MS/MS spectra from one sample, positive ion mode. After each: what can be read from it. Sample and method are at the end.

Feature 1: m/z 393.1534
393.151|999 C20H25O8+ (precursor)
315.121|328 C18H19O5+ (loss of C2H6O3)
361.124|300
287.127|266 C17H19O4+ (loss of C3H6O4)
273.111|264 C16H17O4+ (loss of C4H8O4)
333.132|263 C18H21O6+ (loss of C2H4O2)
255.100|261 C16H15O3+ (loss of C4H10O5)
301.105|245 C17H17O5+ (loss of C3H8O3)
227.106|232 C15H15O2+ (loss of C5H10O6)
315.157|226 C19H23O4+ (loss of CH2O4)
269.116|217 C17H17O3+ (loss of C3H8O5)
213.090|207 C14H13O2+ (loss of C6H12O6)
241.121|202 C16H17O2+ (loss of C4H8O6)
301.142|186 C18H21O4+ (loss of C2H4O4)
241.085|184 C15H13O3+ (loss of C5H12O5)
229.121|184 C15H17O2+ (loss of C5H8O6)
343.120|169
343.148|169
199.111|168 C14H15O+ (loss of C6H10O7)
283.131|162
347.147|160 C19H23O6+ (loss of CH2O2)
185.096|160 C13H13O+
297.147|159 C19H21O3+ (loss of CH4O5)
375.134|157
245.117|155 C15H17O3+ (loss of C5H8O5)
213.127|153 C15H17O+ (loss of C5H8O7)
231.099|152
333.169|151
203.106|149 C13H15O2+ (loss of C7H10O6)
319.116|149 C17H19O6+ (loss of C3H6O2)
157.100|149 C12H13+
273.145|144
259.132|142 C16H19O3+ (loss of C4H6O5)
269.152|140 C18H21O2+ (loss of C2H4O6)
171.116|137 C13H15+
201.090|137 C13H13O2+ (loss of C7H12O6)
Annotation: Likely formula C20H24O8 ([M+H]+, ion C20H25O8+). Observed at 446 s.

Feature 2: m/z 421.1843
421.190|999
343.153|821 C20H23O5+ (loss of C2H6O3)
283.131|674 C18H19O3+ (loss of C4H10O5)
389.165|666
361.124|643
255.100|616 C16H15O3+ (loss of C6H14O5)
311.126|589 C19H19O4+ (loss of C3H10O4)
329.137|574 C19H21O5+ (loss of C3H8O3)
315.121|572 C18H19O5+ (loss of C4H10O3)
325.142|552 C20H21O4+ (loss of C2H8O4)
343.115|551 C19H19O6+ (loss of C3H10O2)
297.147|550 C19H21O3+ (loss of C3H8O5)
283.095|543
241.122|532 C16H17O2+ (loss of C6H12O6)
255.137|517 C17H19O2+ (loss of C5H10O6)
297.111|514
301.143|478 C18H21O4+ (loss of C4H8O4)
315.157|473 C19H23O4+ (loss of C3H6O4)
389.112|464
361.163|437 C20H25O6+ (loss of C2H4O2)
227.106|430 C15H15O2+ (loss of C7H14O6)
269.115|429
287.127|416 C17H19O4+ (loss of C5H10O4)
371.149|403
403.178|387
211.111|369 C15H15O+
213.091|366 C14H13O2+
301.106|366 C17H17O5+ (loss of C5H12O3)
223.111|359 C16H15O+ (loss of C6H14O7)
375.183|345
329.101|342
273.111|335 C16H17O4+ (loss of C6H12O4)
239.106|327 C16H15O2+ (loss of C6H14O6)
199.111|323 C14H15O+
189.089|320 C12H13O2+
83.049|310 C5H7O+
Annotation: Likely formula C22H28O8 ([M+H]+, ion C22H29O8+). Observed at 453 s.

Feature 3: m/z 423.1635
423.161|999 C21H27O9+ (precursor)
345.132|336 C19H21O6+ (loss of C2H6O3)
391.135|319
285.111|288 C17H17O4+ (loss of C4H10O5)
243.100|282 C15H15O3+ (loss of C6H12O6)
257.116|260 C16H17O3+ (loss of C5H10O6)
313.106|260 C18H17O5+ (loss of C3H10O4)
331.116|257 C18H19O6+ (loss of C3H8O3)
303.122|244 C17H19O5+ (loss of C4H8O4)
363.143|239 C19H23O7+ (loss of C2H4O2)
271.096|220 C16H15O4+ (loss of C5H12O5)
317.137|211 C18H21O5+ (loss of C3H6O4)
327.121|207 C19H19O5+ (loss of C2H8O4)
239.106|198 C16H15O2+ (loss of C5H12O7)
299.126|196 C18H19O4+ (loss of C3H8O5)
271.129|182
215.106|181 C14H15O2+
267.101|178
313.142|176 C19H21O4+ (loss of C2H6O5)
225.091|175
327.158|165 C20H23O4+ (loss of CH4O5)
211.112|159 C15H15O+
331.153|159 C19H23O5+ (loss of C2H4O4)
185.095|158 C13H13O+
199.111|157 C14H15O+
229.122|155 C15H17O2+ (loss of C6H10O7)
359.109|150
373.167|149
173.096|147 C12H13O+
405.200|145
213.090|145 C14H13O2+
197.096|142 C14H13O+
217.086|142 C13H13O3+
405.144|141
243.137|141 C16H19O2+ (loss of C5H8O7)
373.122|138
Annotation: Likely formula C21H26O9 ([M+H]+, ion C21H27O9+). Observed at 443 s.

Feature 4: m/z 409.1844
331.154|999 C19H23O5+ (loss of C2H6O3)
243.100|929 C15H15O3+ (loss of C6H14O5)
313.142|907 C19H21O4+ (loss of C2H8O4)
271.096|905
299.127|898 C18H19O4+ (loss of C3H10O4)
409.189|863 C21H29O8+ (precursor)
317.101|858
271.132|828 C17H19O3+ (loss of C4H10O5)
303.122|768 C17H19O5+ (loss of C4H10O3)
377.115|761
229.121|727 C15H17O2+ (loss of C6H12O6)
285.112|722
243.137|709 C16H19O2+ (loss of C5H10O6)
317.138|702 C18H21O5+ (loss of C3H8O3)
201.090|696 C13H13O2+
349.124|691
377.163|682
257.117|680 C16H17O3+ (loss of C5H12O5)
215.106|678 C14H15O2+ (loss of C7H14O6)
229.085|670 C14H13O3+ (loss of C7H16O5)
359.148|666 C20H23O6+ (loss of CH6O2)
253.122|665
289.106|629 C16H17O5+ (loss of C5H12O3)
213.091|615 C14H13O2+ (loss of C7H16O6)
285.148|607 C18H21O3+ (loss of C3H8O5)
227.107|598 C15H15O2+ (loss of C6H14O6)
331.117|581 C18H19O6+ (loss of C3H10O2)
83.049|580 C5H7O+
211.111|579 C15H15O+ (loss of C6H14O7)
345.132|568 C19H21O6+ (loss of C2H8O2)
197.096|556 C14H13O+
185.095|546 C13H13O+
275.127|544 C16H19O4+ (loss of C5H10O4)
157.100|532 C12H13+
199.111|525 C14H15O+
239.106|524
Annotation: Likely formula C21H28O8 ([M+H]+, ion C21H29O8+). Observed at 455 s.

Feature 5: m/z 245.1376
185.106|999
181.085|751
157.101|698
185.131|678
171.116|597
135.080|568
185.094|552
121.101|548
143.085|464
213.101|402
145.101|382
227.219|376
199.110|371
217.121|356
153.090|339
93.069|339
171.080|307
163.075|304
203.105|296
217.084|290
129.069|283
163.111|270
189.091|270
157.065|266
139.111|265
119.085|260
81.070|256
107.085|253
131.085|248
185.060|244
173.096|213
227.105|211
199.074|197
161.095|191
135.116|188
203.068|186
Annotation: Composition C12H21O5+; not identified further. A better scan would help confirm this. Observed at 468 s.

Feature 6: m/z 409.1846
409.187|999 C21H29O8+ (precursor)
331.153|820 C19H23O5+ (loss of C2H6O3)
299.126|669 C18H19O4+ (loss of C3H10O4)
271.132|668 C17H19O3+ (loss of C4H10O5)
359.148|636 C20H23O6+ (loss of CH6O2)
257.116|622 C16H17O3+ (loss of C5H12O5)
349.127|607 C18H21O7+ (loss of C3H8O)
271.095|603
243.100|601 C15H15O3+ (loss of C6H14O5)
313.142|591 C19H21O4+ (loss of C2H8O4)
303.121|580 C17H19O5+ (loss of C4H10O3)
285.111|549
229.085|528 C14H13O3+ (loss of C7H16O5)
289.109|515
317.103|492
377.163|490
229.121|489 C15H17O2+ (loss of C6H12O6)
377.116|485
317.137|481 C18H21O5+ (loss of C3H8O3)
215.106|461 C14H15O2+ (loss of C7H14O6)
83.049|458 C5H7O+
331.115|447
285.147|446 C18H21O3+ (loss of C3H8O5)
289.143|445 C17H21O4+ (loss of C4H8O4)
173.095|437 C12H13O+
225.127|428 C16H17O+ (loss of C5H12O7)
201.090|418 C13H13O2+
253.122|417
217.085|417 C13H13O3+ (loss of C8H16O5)
187.111|408 C13H15O+
391.178|406
299.090|399
243.137|396 C16H19O2+ (loss of C5H10O6)
199.112|394 C14H15O+
159.079|388 C11H11O+
239.107|387
Annotation: Likely formula C21H28O8 ([M+H]+, ion C21H29O8+). Observed at 461 s.

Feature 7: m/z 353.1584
353.159|999 C18H25O7+ (precursor)
275.127|799 C16H19O4+ (loss of C2H6O3)
233.116|755 C14H17O3+ (loss of C4H8O4)
215.106|753 C14H15O2+ (loss of C4H10O5)
261.110|751
173.095|638 C12H13O+ (loss of C6H12O6)
293.138|547
201.091|546 C13H13O2+ (loss of C5H12O5)
321.132|546 C17H21O6+ (loss of CH4O)
243.101|541 C15H15O3+ (loss of C3H10O4)
219.100|536 C13H15O3+ (loss of C5H10O4)
247.131|535 C15H19O3+ (loss of C3H6O4)
187.111|506 C13H15O+ (loss of C5H10O6)
247.095|493 C14H15O4+ (loss of C4H10O3)
229.121|475 C15H17O2+ (loss of C3H8O5)
303.121|440 C17H19O5+ (loss of CH6O2)
257.117|409 C16H17O3+ (loss of C2H8O4)
205.085|403 C12H13O3+ (loss of C6H12O4)
229.086|401
233.079|399 C13H13O4+ (loss of C5H12O3)
187.075|396 C12H11O2+ (loss of C6H14O5)
215.070|389
191.106|376 C12H15O2+ (loss of C6H10O5)
159.116|356 C12H15+ (loss of C6H10O7)
163.075|352 C10H11O2+ (loss of C8H14O5)
159.080|348 C11H11O+ (loss of C7H14O6)
279.119|344
145.101|343 C11H13+
189.090|340 C12H13O2+ (loss of C6H12O5)
177.090|336 C11H13O2+ (loss of C7H12O5)
83.049|327 C5H7O+
205.121|324 C13H17O2+ (loss of C5H8O5)
133.101|323 C10H13+
161.095|313 C11H13O+ (loss of C7H12O6)
109.064|311 C7H9O+
135.080|293 C9H11O+
Annotation: Likely formula C18H24O7 ([M+H]+, ion C18H25O7+). Observed at 469 s.

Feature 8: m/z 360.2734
60.044|999 C2H6NO+
360.278|155
173.117|148 C9H17O3+ (loss of C10H21NO2)
187.132|139 C10H19O3+ (loss of C9H19NO2)
160.133|130 C8H18NO2+
155.106|65 C9H15O2+
142.122|53 C8H16NO+
246.169|47 C12H24NO4+ (loss of C7H14O)
109.101|44 C8H13+
99.080|39
228.159|33
196.133|30
261.111|30
225.147|28
71.085|21
293.141|21
115.038|19
193.121|17
125.096|17
81.070|16
119.085|16
149.060|15
161.097|14
139.112|14
203.129|14
67.054|13
328.161|12
219.103|12
342.267|12
265.109|12
121.065|12
107.085|12
93.070|11
133.101|11
111.044|11
95.085|11
Annotation: Likely formula C19H37NO5 ([M+H]+, ion C19H38NO5+). Observed at 455 s.

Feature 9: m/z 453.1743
453.173|999 C22H29O10+ (precursor)
343.116|305 C19H19O6+ (loss of C3H10O4)
255.100|297 C16H15O3+ (loss of C6H14O7)
361.126|286 C19H21O7+ (loss of C3H8O3)
375.140|284
273.111|279 C16H17O4+ (loss of C6H12O6)
301.106|264 C17H17O5+ (loss of C5H12O5)
315.121|248 C18H19O5+ (loss of C4H10O5)
421.147|241 C21H25O9+ (loss of CH4O)
227.105|229 C15H15O2+
403.131|225
269.115|211 C17H17O3+ (loss of C5H12O7)
333.133|205 C18H21O6+ (loss of C4H8O4)
329.137|197 C19H21O5+ (loss of C3H8O5)
283.095|196
297.111|196
215.105|182 C14H15O2+
357.130|178
311.127|178 C19H19O4+ (loss of C3H10O6)
83.048|178 C5H7O+
241.122|176 C16H17O2+
231.100|173 C14H15O3+
393.155|172
241.085|165 C15H13O3+
287.127|159 C17H19O4+ (loss of C5H10O6)
245.116|157 C15H17O3+
347.147|152 C19H23O6+ (loss of C3H6O4)
301.142|151 C18H21O4+ (loss of C4H8O6)
217.085|150 C13H13O3+
121.064|150 C8H9O+
357.168|148 C21H25O5+ (loss of CH4O5)
185.095|146 C13H13O+
315.158|145 C19H23O4+ (loss of C3H6O6)
343.154|145
283.131|144 C18H19O3+ (loss of C4H10O7)
329.100|144
Annotation: Likely formula C22H28O10 ([M+H]+, ion C22H29O10+). Observed at 452 s.

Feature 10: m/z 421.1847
421.185|999 C22H29O8+ (precursor)
343.153|384 C20H23O5+ (loss of C2H6O3)
315.121|369 C18H19O5+ (loss of C4H10O3)
311.127|344 C19H19O4+ (loss of C3H10O4)
283.132|339 C18H19O3+ (loss of C4H10O5)
361.124|338
329.137|329 C19H21O5+ (loss of C3H8O3)
269.116|328 C17H17O3+ (loss of C5H12O5)
389.161|318
403.176|313
255.101|306 C16H15O3+ (loss of C6H14O5)
361.166|298
301.143|294 C18H21O4+ (loss of C4H8O4)
255.137|287 C17H19O2+ (loss of C5H10O6)
297.148|269 C19H21O3+ (loss of C3H8O5)
283.096|264
371.148|257 C21H23O6+ (loss of CH6O2)
213.091|253 C14H13O2+
241.121|252 C16H17O2+ (loss of C6H12O6)
227.107|251 C15H15O2+ (loss of C7H14O6)
343.116|250 C19H19O6+ (loss of C3H10O2)
301.106|248 C17H17O5+ (loss of C5H12O3)
347.148|244 C19H23O6+ (loss of C3H6O2)
315.159|243 C19H23O4+ (loss of C3H6O4)
271.132|232 C17H19O3+ (loss of C5H10O5)
215.106|230 C14H15O2+
297.110|226
325.142|220 C20H21O4+ (loss of C2H8O4)
389.113|212
243.101|206 C15H15O3+ (loss of C7H14O5)
241.085|203 C15H13O3+ (loss of C7H16O5)
83.049|196 C5H7O+
189.090|196 C12H13O2+
329.101|192
269.084|189
357.132|189 C20H21O6+ (loss of C2H8O2)
Annotation: Likely formula C22H28O8 ([M+H]+, ion C22H29O8+). Observed at 459 s.

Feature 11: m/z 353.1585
353.157|999 C18H25O7+ (precursor)
215.106|528 C14H15O2+ (loss of C4H10O5)
275.127|508 C16H19O4+ (loss of C2H6O3)
233.116|414 C14H17O3+ (loss of C4H8O4)
261.110|407
243.101|378 C15H15O3+ (loss of C3H10O4)
247.132|365 C15H19O3+ (loss of C3H6O4)
173.095|361 C12H13O+ (loss of C6H12O6)
201.090|353 C13H13O2+ (loss of C5H12O5)
321.132|332 C17H21O6+ (loss of CH4O)
293.138|317 C16H21O5+ (loss of C2H4O2)
303.121|312 C17H19O5+ (loss of CH6O2)
219.100|305 C13H15O3+ (loss of C5H10O4)
187.111|302 C13H15O+ (loss of C5H10O6)
233.079|269 C13H13O4+ (loss of C5H12O3)
205.085|269 C12H13O3+ (loss of C6H12O4)
247.094|264
229.121|261 C15H17O2+ (loss of C3H8O5)
187.074|249 C12H11O2+ (loss of C6H14O5)
257.116|244 C16H17O3+ (loss of C2H8O4)
229.085|230
215.070|227
191.105|218 C12H15O2+ (loss of C6H10O5)
189.090|214 C12H13O2+ (loss of C6H12O5)
177.090|211 C11H13O2+ (loss of C7H12O5)
159.080|210 C11H11O+ (loss of C7H14O6)
159.116|208 C12H15+ (loss of C6H10O7)
133.101|203 C10H13+
145.101|194 C11H13+
83.049|193 C5H7O+
205.121|192 C13H17O2+ (loss of C5H8O5)
335.148|189 C18H23O6+ (loss of H2O)
157.101|188 C12H13+ (loss of C6H12O7)
175.111|188 C12H15O+ (loss of C6H10O6)
119.085|188 C9H11+
275.091|185 C15H15O5+ (loss of C3H10O2)
Annotation: Likely formula C18H24O7 ([M+H]+, ion C18H25O7+). Observed at 458 s.

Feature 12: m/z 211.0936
211.094|999 C9H16NaO4+ (precursor)
133.101|942
151.075|859 C9H11O2+ (loss of H5NaO2)
151.111|675
179.106|617
161.095|476
109.064|340 C7H9O+ (loss of C2H7NaO3)
137.059|339 C8H9O2+ (loss of CH7NaO2)
179.070|331
123.080|330 C8H11O+ (loss of CH5NaO3)
137.096|283 C9H13O+ (loss of H3NaO3)
105.069|277 C8H9+ (loss of CH7NaO4)
91.054|256 C7H7+ (loss of C2H9NaO4)
119.085|252 C9H11+ (loss of H5NaO4)
95.085|247 C7H11+ (loss of C2H5NaO4)
133.064|231 C9H9O+ (loss of H7NaO3)
81.070|213 C6H9+ (loss of C3H7NaO4)
107.085|203 C8H11+ (loss of CH5NaO4)
109.101|185 C8H13+ (loss of CH3NaO4)
95.049|162 C6H7O+ (loss of C3H9NaO3)
93.070|155 C7H9+ (loss of C2H7NaO4)
193.122|153
67.054|141 C5H7+ (loss of C4H9NaO4)
123.116|111
83.049|107 C5H7O+ (loss of C4H9NaO3)
143.085|91
79.054|86 C6H7+ (loss of C3H9NaO4)
147.116|86
57.034|83 C3H5O+ (loss of C6H11NaO3)
135.080|82 C9H11O+ (loss of H5NaO3)
183.116|80
69.070|76 C5H9+ (loss of C4H7NaO4)
123.044|74 C7H7O2+ (loss of C2H9NaO2)
81.033|73 C5H5O+ (loss of C4H11NaO3)
113.059|70 C6H9O2+ (loss of C3H7NaO2)
109.028|70 C6H5O2+ (loss of C3H11NaO2)
Annotation: Likely formula C9H16O4 ([M+Na]+, ion C9H16NaO4+). Observed at 472 s.

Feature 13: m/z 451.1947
451.201|999
313.106|646
299.127|576 C18H19O4+ (loss of C5H12O5)
341.137|576 C20H21O5+ (loss of C3H10O4)
313.143|568 C19H21O4+ (loss of C4H10O5)
373.166|525
373.123|516
285.111|504 C17H17O4+ (loss of C6H14O5)
345.132|497 C19H21O6+ (loss of C4H10O3)
359.108|497
243.100|486 C15H15O3+
355.153|467 C21H23O5+ (loss of C2H8O4)
359.148|465 C20H23O6+ (loss of C3H8O3)
419.177|461
401.162|460
331.117|457 C18H19O6+ (loss of C5H12O3)
253.122|447 C17H17O2+ (loss of C6H14O7)
281.116|434
285.148|427 C18H21O3+ (loss of C5H10O6)
391.131|421
295.132|409
227.106|408 C15H15O2+
269.116|402 C17H17O3+ (loss of C6H14O6)
267.136|395 C18H19O2+ (loss of C5H12O7)
271.097|391
341.101|389
327.125|381
327.153|379
257.116|377 C16H17O3+ (loss of C7H14O6)
231.101|375 C14H15O3+
299.090|373
391.183|368
433.185|362
267.100|362
173.096|355 C12H13O+
215.107|353 C14H15O2+
Annotation: Composition C23H31O9+; not identified further. Observed at 458 s.

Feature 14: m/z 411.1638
411.162|999 C20H27O9+ (precursor)
273.111|629 C16H17O4+ (loss of C4H10O5)
333.132|567 C18H21O6+ (loss of C2H6O3)
379.136|513
301.106|511 C17H17O5+ (loss of C3H10O4)
319.117|499 C17H19O6+ (loss of C3H8O3)
213.090|492 C14H13O2+ (loss of C6H14O7)
231.100|483 C14H15O3+ (loss of C6H12O6)
259.096|474 C15H15O4+ (loss of C5H12O5)
291.122|452 C16H19O5+ (loss of C4H8O4)
241.086|389
245.116|387 C15H17O3+ (loss of C5H10O6)
227.106|376 C15H15O2+ (loss of C5H12O7)
351.143|357 C18H23O7+ (loss of C2H4O2)
361.126|356
305.138|352 C17H21O5+ (loss of C3H6O4)
315.121|350 C18H19O5+ (loss of C2H8O4)
229.121|334 C15H17O2+ (loss of C5H10O7)
173.095|333 C12H13O+
287.090|330
301.142|327 C18H21O4+ (loss of C2H6O5)
287.126|326 C17H19O4+ (loss of C3H8O5)
255.102|313
177.090|310 C11H13O2+
283.096|304 C17H15O4+ (loss of C3H12O5)
201.091|299 C13H13O2+
215.106|292 C14H15O2+ (loss of C6H12O7)
175.074|289 C11H11O2+
161.096|284 C11H13O+
217.122|282 C14H17O2+ (loss of C6H10O7)
83.049|282 C5H7O+
393.147|274
245.080|272 C14H13O4+ (loss of C6H14O5)
347.107|272
217.086|271
259.132|271 C16H19O3+ (loss of C4H8O6)
Annotation: Likely formula C20H26O9 ([M+H]+, ion C20H27O9+). Observed at 447 s.

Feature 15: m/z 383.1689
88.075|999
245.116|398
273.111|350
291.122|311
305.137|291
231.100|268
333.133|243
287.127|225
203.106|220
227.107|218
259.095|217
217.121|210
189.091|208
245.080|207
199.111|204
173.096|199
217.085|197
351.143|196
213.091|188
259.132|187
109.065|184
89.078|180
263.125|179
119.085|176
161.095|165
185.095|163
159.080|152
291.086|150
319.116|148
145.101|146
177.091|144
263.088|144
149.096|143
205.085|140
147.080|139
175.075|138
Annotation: Losses from the precursor: CH4O to 351.143, C6H12O6 to 203.106. Small ions: 149.096 C10H13O+, 145.101 C11H13+, 119.085 C9H11+, 109.065 C7H9O+, 88.075 C4H10NO+. Observed at 469 s.

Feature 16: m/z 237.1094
163.075|999 C10H11O2+ (loss of CH7NaO2)
177.090|828 C11H13O2+ (loss of H5NaO2)
237.109|607 C11H18NaO4+ (precursor)
123.080|590 C8H11O+ (loss of C3H7NaO3)
205.085|284
193.085|249
121.064|239 C8H9O+ (loss of C3H9NaO3)
149.095|174 C10H13O+ (loss of CH5NaO3)
111.044|166 C6H7O2+ (loss of C5H11NaO2)
133.064|160 C9H9O+ (loss of C2H9NaO3)
135.080|160 C9H11O+ (loss of C2H7NaO3)
159.080|146 C11H11O+ (loss of H7NaO3)
195.101|144 C11H15O3+ (loss of H3NaO)
161.059|124
131.085|113 C10H11+ (loss of CH7NaO4)
121.101|112 C9H13+ (loss of C2H5NaO4)
219.101|103
115.038|86 C5H7O3+ (loss of C6H11NaO)
107.085|83 C8H11+ (loss of C3H7NaO4)
159.116|82
163.111|80 C11H15O+ (loss of H3NaO3)
191.106|78
219.136|77
161.095|73 C11H13O+ (loss of H5NaO3)
177.055|73
105.069|69 C8H9+ (loss of C3H9NaO4)
117.069|69 C9H9+ (loss of C2H9NaO4)
209.115|68
179.106|68 C11H15O2+ (loss of H3NaO2)
187.074|66
95.049|64 C6H7O+ (loss of C5H11NaO3)
133.100|64 C10H13+ (loss of CH5NaO4)
181.086|61 C10H13O3+ (loss of CH5NaO)
177.125|59
107.049|59 C7H7O+ (loss of C4H11NaO3)
149.059|57 C9H9O2+ (loss of C2H9NaO2)
Annotation: Likely formula C11H18O4 ([M+Na]+, ion C11H18NaO4+). This ion alone may not settle the call. Observed at 445 s.

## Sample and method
Source given for the study: environmental samples
Preparation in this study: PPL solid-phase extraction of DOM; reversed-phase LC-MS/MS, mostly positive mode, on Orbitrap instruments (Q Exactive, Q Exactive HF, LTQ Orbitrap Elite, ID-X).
Material: algae extract 45% in marine DOM
Extract: PPL solid-phase extraction
Method: laboratory 16
Data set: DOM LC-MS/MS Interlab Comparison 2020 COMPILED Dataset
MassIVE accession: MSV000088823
